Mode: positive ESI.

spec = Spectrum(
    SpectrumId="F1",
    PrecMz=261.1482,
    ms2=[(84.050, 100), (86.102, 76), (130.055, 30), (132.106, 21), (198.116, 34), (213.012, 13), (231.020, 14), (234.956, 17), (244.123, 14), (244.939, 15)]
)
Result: Neutral losses: NH3 to 244.123, C5H7NO3 to 132.106. No confident formula. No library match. Observed at 133 s.

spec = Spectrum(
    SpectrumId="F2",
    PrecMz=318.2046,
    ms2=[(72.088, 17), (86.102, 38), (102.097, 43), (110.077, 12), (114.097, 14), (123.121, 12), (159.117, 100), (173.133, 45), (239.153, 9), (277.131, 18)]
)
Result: Ion formula probably C14H28N3O5+. Much of the strong signal is not assigned to this ion. Observed at 178 s.

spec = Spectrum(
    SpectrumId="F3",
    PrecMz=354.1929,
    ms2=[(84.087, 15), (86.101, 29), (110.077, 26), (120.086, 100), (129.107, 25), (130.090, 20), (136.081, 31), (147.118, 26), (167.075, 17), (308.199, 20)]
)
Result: Small ions: 147.118 C11H15+. No confident formula. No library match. Observed at 183 s.

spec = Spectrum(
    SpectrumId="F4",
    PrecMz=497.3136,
    ms2=[(112.117, 16), (129.143, 24), (147.049, 14), (204.105, 14), (351.277, 18, "C19H35N4O2+"), (360.231, 16, "C20H30N3O3+"), (362.247, 22, "C20H32N3O3+"), (377.256, 69, "C20H33N4O3+"), (378.260, 21), (497.313, 100, "C28H41N4O4+ precursor")]
)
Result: Ion formula probably C28H41N4O4+. Estimated probability 0.54. Observed at 185 s.
Possible structures for C28H40N4O4 [M+H]+ (probability): O=C1CC(c2ccc(O)cc2)NCCCNCCCCN(C(=O)CCc2ccc(O)cc2)CCCN1 (in silico): 0.13 | other: 0.87

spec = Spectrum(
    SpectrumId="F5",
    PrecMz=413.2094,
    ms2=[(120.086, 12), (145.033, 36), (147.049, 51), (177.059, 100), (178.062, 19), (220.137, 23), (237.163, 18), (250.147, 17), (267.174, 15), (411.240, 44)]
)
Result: C23H29N2O5+; most likely C23H28N2O5 as [M+H]+. No structure assigned. Observed at 248 s.

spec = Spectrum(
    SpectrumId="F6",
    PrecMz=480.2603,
    ms2=[(110.076, 8), (156.081, 14, "C11H10N+"), (184.077, 6, "C12H10NO+"), (331.168, 7), (348.219, 11), (358.155, 11), (359.162, 16), (367.176, 40), (368.180, 10), (480.259, 100, "C23H39NNaO8+ precursor")]
)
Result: Ion formula probably C23H39NNaO8+. This ion alone may not settle the call. Estimated probability 0.72. Observed at 283 s.

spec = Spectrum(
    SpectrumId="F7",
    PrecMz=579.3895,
    ms2=[(141.023, 44), (159.033, 10), (187.151, 11), (241.198, 19, "C18H25+"), (255.214, 17), (259.209, 14), (367.338, 100, "C27H43+"), (368.342, 34), (385.350, 58, "C27H45O+"), (386.354, 20)]
)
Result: Ion formula probably C33H55O8+. The call may need more than this one scan. Estimated probability 0.62. Observed at 413 s.

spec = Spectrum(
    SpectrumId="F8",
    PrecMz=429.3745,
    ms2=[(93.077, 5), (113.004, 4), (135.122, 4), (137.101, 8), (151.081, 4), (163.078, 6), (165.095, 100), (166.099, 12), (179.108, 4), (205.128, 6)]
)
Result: Ion formula probably C29H49O2+. This scan alone may not settle the call. Much of the strong signal is not assigned to this ion. Observed at 451 s.

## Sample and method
Organism or sample type: Mus musculus
MS platform: impact
Run details: treatment: uninfected control; extract: 50% methanol; health: healthy; infection phase: post; time: day 28 post-infection; material: feces; latitude and longitude as deposited: 32.84 N, 117.26 W; method: LC-MS C18 positive ESI, maXis Impact
MassIVE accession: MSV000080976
